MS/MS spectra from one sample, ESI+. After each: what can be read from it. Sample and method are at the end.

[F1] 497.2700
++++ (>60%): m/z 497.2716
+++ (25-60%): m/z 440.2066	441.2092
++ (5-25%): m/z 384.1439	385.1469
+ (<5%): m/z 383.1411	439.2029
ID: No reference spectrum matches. Tentative formulas, best first: C26H41O9+ (81% of fragment height). Mass differences fit C4H8 to 441.2092. Observed at 3579 s.

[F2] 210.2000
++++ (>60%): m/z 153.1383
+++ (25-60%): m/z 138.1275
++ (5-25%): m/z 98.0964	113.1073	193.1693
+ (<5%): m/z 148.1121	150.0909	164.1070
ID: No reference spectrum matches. No confident formula. Observed at 3624 s.

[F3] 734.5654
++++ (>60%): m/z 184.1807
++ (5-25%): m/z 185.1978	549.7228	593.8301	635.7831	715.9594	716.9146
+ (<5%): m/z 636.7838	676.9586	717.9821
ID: Ion formula probably C40H81NO8P+. Observed at 3638 s.

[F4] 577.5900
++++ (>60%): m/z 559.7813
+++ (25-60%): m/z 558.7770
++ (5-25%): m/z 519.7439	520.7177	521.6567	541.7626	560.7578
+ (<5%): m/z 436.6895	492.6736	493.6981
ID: Ion formula probably C39H77O2+. A better scan would help confirm this. Observed at 3868 s.

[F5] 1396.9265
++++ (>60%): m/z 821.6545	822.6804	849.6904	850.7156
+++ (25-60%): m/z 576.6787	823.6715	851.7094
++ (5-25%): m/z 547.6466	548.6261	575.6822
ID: Ion formula probably C75H138NaO17P2+. What was isolated is the M+1 isotope of that ion. Observed at 3891 s.

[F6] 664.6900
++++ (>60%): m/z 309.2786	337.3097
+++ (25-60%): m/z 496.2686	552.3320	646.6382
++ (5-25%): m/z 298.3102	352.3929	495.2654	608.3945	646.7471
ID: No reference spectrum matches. No confident formula. Observed at 3920 s.

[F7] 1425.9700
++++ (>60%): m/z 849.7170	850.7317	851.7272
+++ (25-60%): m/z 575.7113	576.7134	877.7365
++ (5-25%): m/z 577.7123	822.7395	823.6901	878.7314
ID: Ion formula probably C77H144NaO17P2+. A better scan would help confirm this. Much of the strong signal is not assigned to this ion. Observed at 3999 s.

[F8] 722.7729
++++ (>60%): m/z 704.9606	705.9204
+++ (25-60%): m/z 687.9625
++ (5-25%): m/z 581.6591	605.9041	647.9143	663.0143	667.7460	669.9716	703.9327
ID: Ion formula probably C48H100NO2+. A better scan would help confirm this. Observed at 4184 s.

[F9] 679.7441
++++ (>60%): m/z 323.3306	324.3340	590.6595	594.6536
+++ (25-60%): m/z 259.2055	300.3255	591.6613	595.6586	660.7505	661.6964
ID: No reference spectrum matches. No confident formula. Observed at 4213 s.

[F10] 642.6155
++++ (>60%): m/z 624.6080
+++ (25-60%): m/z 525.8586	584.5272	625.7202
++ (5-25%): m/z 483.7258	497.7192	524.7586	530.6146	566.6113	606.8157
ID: Ion formula probably C43H80NO2+. Observed at 4412 s.

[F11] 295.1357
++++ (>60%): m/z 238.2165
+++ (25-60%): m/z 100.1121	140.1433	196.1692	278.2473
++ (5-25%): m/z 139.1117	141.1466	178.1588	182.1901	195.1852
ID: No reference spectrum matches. No confident formula. Small ions: 100.1121 C6H14N+. Observed at 4692 s.

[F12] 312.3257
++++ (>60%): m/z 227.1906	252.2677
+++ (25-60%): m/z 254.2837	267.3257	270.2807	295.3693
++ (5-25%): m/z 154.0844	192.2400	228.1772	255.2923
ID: Ion formula probably C20H42NO+. Confidence 0.89. Observed at 4752 s.
Annotated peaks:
- 252.2677 C17H34N+
- 254.2837 C17H36N+
- 270.2807 C17H36NO+

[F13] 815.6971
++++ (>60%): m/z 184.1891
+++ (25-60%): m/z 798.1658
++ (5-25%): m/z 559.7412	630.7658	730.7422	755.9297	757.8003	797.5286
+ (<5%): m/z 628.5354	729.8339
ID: Ion formula probably C47H96N2O6P+. Observed at 4796 s.

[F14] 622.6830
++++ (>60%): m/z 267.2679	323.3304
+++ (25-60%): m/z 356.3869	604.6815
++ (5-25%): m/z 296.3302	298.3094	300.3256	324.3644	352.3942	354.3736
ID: Reads as inorganic or metal-containing ion. A better scan would help confirm this. Confidence 0.78. Observed at 4816 s.

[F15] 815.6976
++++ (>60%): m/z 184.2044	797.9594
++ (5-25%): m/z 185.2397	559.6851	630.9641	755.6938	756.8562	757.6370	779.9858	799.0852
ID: Ion formula probably C47H96N2O6P+. Observed at 4943 s.

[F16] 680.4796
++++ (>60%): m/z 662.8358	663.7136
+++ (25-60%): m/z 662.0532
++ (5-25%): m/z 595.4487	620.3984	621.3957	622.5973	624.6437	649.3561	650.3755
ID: Ion formula probably C42H67NO4P+. Another ion of the same compound would help confirm this. Observed at 4949 s.

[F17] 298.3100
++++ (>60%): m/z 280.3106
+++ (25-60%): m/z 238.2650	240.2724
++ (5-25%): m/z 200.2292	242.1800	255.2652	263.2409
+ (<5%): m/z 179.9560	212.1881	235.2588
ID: Composition C19H40NO+; not identified further. Much of the strong signal is not assigned to this ion. Observed at 4958 s.

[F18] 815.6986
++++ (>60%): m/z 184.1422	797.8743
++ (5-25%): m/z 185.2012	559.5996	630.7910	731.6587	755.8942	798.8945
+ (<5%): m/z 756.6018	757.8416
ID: Ion formula probably C47H96N2O6P+. Observed at 5052 s.

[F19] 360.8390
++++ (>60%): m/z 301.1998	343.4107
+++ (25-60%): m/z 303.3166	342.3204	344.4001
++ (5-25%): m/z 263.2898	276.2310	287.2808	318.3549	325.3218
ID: Reads as inorganic or metal-containing ion. A better scan would help confirm this. Confidence 0.78. Observed at 5098 s.

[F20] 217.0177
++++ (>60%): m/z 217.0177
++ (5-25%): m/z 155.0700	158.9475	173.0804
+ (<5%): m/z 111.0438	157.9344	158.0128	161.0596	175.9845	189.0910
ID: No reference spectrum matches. No confident formula. Observed at 5123 s.

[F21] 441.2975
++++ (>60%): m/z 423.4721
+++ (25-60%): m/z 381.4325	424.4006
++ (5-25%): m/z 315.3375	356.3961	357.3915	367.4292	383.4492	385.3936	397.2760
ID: Ion formula probably C26H42NaO4+. Another ion of the same compound would help confirm this. Observed at 5241 s.

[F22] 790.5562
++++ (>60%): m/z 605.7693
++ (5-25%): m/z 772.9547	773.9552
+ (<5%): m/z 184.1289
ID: Ion formula probably C42H81NO10P+. A better scan would help confirm this. Much of the strong signal is not assigned to this ion. Observed at 5287 s.

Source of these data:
Species: Homo sapiens
Acquired on: LTQ Orbitrap Velos
Sample metadata: material: primary human airway epithelial cells; treatment: icMERS-CoV infection; time: 24 h; method: lipidomics LC-MS/MS positive mode, HSS T3 column, LTQ Orbitrap Velos
Study: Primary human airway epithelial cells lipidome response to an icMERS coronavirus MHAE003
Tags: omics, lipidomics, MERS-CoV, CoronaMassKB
